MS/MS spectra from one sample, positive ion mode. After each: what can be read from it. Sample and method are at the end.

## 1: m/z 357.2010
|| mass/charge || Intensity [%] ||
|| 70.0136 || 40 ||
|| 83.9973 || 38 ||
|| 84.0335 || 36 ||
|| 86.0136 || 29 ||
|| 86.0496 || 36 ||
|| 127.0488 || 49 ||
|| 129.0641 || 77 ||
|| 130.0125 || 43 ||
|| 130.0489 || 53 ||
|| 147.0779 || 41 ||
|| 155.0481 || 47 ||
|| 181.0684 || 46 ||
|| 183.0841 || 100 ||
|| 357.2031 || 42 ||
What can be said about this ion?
Not annotated. Observed at 0.7 min.

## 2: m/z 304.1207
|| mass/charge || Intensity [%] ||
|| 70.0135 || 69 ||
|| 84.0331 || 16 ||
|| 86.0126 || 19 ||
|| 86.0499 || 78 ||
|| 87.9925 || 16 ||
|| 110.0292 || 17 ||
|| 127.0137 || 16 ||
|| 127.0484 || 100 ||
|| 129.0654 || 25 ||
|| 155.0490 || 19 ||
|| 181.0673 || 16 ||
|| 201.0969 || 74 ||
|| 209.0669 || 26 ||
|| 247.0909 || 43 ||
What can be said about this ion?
Unassigned. Observed at 1.0 min.

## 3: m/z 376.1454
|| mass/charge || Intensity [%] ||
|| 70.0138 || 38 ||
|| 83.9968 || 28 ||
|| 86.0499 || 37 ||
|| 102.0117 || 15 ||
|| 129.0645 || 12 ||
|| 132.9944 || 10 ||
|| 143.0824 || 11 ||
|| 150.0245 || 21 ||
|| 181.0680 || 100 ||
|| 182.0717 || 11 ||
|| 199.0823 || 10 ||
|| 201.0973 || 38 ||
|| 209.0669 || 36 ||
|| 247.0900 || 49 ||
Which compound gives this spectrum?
Not annotated. Observed at 1.1 min.

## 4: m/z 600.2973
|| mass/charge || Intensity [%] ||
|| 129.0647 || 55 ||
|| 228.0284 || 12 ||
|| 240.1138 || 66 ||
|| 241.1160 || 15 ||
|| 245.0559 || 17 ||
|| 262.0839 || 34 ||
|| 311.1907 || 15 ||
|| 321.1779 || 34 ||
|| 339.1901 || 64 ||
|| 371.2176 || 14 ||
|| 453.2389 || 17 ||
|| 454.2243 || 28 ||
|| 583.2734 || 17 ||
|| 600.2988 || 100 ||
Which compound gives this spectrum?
Candidate ion formulas, none certain: C28H46N3O9S+ 0.42. Observed at 1.5 min.

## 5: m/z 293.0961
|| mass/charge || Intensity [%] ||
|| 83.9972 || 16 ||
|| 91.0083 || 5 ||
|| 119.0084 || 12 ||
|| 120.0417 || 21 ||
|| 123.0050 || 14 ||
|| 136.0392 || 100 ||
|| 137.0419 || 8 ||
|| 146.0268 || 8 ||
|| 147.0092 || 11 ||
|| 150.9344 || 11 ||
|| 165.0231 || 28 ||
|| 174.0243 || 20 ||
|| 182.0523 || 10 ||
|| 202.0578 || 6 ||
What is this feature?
Unknown. Observed at 1.8 min.

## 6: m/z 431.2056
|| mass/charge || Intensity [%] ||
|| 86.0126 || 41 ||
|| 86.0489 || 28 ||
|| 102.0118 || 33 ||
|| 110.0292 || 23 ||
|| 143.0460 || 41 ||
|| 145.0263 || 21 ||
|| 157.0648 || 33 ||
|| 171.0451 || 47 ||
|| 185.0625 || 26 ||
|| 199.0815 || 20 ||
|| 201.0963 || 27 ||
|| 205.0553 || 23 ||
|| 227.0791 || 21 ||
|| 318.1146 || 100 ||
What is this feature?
No confident match or formula. Observed at 1.9 min.

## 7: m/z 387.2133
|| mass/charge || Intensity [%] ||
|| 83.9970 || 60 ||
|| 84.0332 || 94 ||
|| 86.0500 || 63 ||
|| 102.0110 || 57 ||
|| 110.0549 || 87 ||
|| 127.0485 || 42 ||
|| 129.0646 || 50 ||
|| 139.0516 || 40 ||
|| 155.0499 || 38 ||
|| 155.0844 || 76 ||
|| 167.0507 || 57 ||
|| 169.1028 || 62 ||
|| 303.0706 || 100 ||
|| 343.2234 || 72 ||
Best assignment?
Losses from the precursor: CO2 to 343.2234. Observed at 2.2 min.

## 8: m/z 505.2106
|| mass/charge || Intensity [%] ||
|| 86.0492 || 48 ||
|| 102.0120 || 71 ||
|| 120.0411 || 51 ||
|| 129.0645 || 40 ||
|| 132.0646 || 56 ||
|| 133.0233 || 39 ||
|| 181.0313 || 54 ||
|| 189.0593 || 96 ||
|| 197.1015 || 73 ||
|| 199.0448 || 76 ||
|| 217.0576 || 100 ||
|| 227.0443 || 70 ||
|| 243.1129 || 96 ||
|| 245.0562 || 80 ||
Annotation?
Fragments with one fitting formula: 132.0646 C5H10NO3+. Observed at 2.4 min.

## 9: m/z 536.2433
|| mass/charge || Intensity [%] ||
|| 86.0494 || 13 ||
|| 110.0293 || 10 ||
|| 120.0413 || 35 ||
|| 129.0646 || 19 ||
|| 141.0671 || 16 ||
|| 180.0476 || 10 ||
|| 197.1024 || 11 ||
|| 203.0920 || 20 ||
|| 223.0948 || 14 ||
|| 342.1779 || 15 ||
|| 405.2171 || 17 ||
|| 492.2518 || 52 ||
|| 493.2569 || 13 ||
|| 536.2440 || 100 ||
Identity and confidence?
Candidate ion formulas, none certain: C26H38N3O7S+ 0.15. Losses from the precursor: CO2 to 492.2518. Observed at 2.5 min.

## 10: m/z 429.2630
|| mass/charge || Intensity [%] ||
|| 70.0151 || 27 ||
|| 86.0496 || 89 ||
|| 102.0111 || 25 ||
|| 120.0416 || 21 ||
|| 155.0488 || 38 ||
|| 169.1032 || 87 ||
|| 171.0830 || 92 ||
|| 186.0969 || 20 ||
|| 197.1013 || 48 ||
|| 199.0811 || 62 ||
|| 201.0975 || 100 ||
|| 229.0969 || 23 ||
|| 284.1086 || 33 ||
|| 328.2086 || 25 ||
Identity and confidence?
Unassigned. Observed at 2.9 min.

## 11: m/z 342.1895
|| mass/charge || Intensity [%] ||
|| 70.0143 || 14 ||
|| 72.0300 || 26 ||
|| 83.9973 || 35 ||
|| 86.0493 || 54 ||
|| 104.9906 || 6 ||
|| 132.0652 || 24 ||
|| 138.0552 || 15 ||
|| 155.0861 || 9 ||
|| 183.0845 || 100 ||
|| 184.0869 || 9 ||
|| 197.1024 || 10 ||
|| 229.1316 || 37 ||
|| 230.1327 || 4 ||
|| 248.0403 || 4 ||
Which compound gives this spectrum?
Fragments with one fitting formula: 155.0861 C12H11+, 132.0652 C5H10NO3+. Observed at 3.0 min.

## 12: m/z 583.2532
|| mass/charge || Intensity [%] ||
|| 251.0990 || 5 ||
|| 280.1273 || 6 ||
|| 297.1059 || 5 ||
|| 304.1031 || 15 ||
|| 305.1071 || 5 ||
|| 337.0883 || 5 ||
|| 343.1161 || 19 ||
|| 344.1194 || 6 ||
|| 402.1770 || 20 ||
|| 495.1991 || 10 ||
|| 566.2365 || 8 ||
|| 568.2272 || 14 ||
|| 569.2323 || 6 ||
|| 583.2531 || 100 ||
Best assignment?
Candidate ion formulas, none certain: C27H39N2O12+ 0.22. Observed at 4.6 min.

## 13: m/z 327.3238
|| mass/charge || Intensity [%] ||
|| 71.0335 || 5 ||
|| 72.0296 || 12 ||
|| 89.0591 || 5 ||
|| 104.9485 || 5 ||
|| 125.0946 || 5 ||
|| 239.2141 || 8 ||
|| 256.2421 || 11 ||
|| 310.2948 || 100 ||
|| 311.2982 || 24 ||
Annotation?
Losses from the precursor: NH3 to 310.2948. Observed at 5.4 min.

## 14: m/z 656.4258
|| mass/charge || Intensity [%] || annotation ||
|| 120.9262 || 35 ||  ||
|| 145.9617 || 11 || CH2NNaO4P+ ||
|| 163.9767 || 100 ||  ||
|| 164.9794 || 7 ||  ||
|| 184.8618 || 13 ||  ||
|| 237.2001 || 9 ||  ||
|| 493.4202 || 68 ||  ||
|| 494.4241 || 24 ||  ||
|| 515.4037 || 73 || C31H56NaO4+ (loss of C2H8NO4P) ||
|| 516.4029 || 27 ||  ||
|| 519.2563 || 11 ||  ||
|| 613.3859 || 32 || C31H59NaO8P+ (loss of C2H5N) ||
|| 614.3875 || 13 ||  ||
|| 656.4260 || 39 || precursor ||
Annotation?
Tentative composition C33H64NNaO8P+. Confidence 0.87. Observed at 6.8 min.

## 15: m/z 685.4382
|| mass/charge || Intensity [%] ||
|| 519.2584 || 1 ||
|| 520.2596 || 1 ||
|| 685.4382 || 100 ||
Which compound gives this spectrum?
Tentative composition C42H63NaO4P+. This ion alone may not settle the call. Observed at 9.1 min.

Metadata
Source: Pseudomonas fluorescens
Mass spectrometer: impact HD
Extract: water
Medium: DSMZ medium 1
Setting: growth temperature 28 C
Strain: DSM 106121
Study: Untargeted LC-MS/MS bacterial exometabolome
Tags: Natural products
Accession: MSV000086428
